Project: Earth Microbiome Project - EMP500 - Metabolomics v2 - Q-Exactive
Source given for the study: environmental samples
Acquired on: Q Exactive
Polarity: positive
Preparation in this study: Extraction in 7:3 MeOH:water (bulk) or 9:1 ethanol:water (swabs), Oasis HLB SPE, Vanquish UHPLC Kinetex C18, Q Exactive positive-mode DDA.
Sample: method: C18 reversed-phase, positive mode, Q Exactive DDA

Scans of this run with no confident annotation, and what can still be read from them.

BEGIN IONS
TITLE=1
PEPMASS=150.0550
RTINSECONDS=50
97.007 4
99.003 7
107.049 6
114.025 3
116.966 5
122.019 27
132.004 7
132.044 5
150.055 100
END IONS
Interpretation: Likely formula C8H7NO2 ([M+H]+, ion C8H8NO2+).

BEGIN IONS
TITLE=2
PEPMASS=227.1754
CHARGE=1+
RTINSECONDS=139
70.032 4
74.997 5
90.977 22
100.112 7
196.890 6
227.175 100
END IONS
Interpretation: Ion formula probably C12H23N2O2+. Another ion of the same compound would help confirm this.

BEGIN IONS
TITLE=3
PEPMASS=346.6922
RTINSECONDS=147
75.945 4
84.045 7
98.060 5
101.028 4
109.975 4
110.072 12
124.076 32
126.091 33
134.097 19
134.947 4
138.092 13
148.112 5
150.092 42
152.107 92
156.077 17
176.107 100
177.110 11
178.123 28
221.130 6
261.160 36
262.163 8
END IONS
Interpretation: Small ions: 138.092 C8H12NO+, 134.097 C9H12N+, 126.091 C7H12NO+, 124.076 C7H10NO+, 110.072 C5H8N3+, 84.045 C4H6NO+.
